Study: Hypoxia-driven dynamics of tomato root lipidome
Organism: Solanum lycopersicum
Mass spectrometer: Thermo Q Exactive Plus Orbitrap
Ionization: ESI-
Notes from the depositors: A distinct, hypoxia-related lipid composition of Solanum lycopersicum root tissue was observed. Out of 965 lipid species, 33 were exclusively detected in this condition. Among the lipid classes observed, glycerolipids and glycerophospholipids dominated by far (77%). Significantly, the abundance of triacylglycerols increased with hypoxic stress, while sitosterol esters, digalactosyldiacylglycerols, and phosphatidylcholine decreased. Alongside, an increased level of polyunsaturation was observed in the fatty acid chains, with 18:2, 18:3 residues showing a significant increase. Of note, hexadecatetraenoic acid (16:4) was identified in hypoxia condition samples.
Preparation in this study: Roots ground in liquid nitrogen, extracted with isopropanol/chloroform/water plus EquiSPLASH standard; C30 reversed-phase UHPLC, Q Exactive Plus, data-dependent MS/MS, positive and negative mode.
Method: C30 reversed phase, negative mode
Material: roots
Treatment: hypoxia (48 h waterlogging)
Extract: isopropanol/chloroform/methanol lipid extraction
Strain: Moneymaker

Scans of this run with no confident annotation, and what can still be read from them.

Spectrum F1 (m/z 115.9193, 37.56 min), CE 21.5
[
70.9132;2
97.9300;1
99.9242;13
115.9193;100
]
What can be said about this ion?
Reads as inorganic or metal-containing ion. A better scan would help confirm this.

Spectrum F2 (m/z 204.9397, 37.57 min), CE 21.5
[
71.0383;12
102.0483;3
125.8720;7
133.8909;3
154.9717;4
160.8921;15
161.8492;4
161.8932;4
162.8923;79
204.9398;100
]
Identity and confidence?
Reads as inorganic or metal-containing ion.

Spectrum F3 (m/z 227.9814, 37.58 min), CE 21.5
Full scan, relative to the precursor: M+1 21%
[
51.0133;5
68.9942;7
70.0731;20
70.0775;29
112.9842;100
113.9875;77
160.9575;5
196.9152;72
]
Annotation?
Reads as inorganic or metal-containing ion.

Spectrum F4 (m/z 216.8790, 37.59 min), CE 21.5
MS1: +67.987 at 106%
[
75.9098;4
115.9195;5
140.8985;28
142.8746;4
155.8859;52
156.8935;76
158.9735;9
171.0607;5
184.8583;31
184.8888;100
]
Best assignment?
Reads as inorganic or metal-containing ion.

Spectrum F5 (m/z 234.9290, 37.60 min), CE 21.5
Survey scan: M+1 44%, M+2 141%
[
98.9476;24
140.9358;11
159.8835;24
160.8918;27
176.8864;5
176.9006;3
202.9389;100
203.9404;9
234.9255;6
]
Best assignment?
Reads as inorganic or metal-containing ion.

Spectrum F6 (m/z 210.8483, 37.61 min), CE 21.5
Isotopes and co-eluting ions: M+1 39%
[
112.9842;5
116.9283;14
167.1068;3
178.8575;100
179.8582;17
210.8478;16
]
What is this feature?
Reads as inorganic or metal-containing ion.

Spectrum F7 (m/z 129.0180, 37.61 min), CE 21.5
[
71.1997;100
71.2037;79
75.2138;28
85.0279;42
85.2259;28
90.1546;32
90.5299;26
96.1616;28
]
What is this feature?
Reads as inorganic or metal-containing ion. A better scan would help confirm this. The spectrum may be mixed.

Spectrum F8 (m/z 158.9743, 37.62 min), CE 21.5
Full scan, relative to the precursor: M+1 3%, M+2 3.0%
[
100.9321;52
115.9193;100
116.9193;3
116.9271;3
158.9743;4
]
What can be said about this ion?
Reads as inorganic or metal-containing ion.

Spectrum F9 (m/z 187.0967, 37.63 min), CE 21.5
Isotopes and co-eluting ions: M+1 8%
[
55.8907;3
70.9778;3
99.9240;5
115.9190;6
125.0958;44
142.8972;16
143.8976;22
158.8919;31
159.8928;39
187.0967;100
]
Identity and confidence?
Reads as inorganic or metal-containing ion. A better scan would help confirm this.

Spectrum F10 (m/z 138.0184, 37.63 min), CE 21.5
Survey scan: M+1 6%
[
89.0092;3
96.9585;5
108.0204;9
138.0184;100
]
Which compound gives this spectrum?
Reads as inorganic or metal-containing ion. A better scan would help confirm this.

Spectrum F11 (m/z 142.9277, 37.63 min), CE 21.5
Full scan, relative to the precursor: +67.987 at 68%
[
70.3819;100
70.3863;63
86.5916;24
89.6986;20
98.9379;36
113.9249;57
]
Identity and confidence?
Reads as inorganic or metal-containing ion. A better scan would help confirm this.

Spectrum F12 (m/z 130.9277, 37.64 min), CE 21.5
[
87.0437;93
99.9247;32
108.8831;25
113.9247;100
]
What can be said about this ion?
Reads as inorganic or metal-containing ion. The spectrum may be mixed.

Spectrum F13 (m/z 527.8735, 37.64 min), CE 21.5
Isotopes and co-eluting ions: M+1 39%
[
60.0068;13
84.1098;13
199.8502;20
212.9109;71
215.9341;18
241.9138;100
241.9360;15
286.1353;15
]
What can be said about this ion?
Reads as inorganic or metal-containing ion.

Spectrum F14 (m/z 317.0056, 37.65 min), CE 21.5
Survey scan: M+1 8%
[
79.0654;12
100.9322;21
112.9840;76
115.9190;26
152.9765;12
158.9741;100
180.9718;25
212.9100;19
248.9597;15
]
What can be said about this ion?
Reads as inorganic or metal-containing ion.

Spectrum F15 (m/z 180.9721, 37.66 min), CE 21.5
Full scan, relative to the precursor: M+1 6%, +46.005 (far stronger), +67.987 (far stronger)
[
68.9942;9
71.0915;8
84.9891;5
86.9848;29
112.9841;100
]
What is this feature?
Reads as inorganic or metal-containing ion.
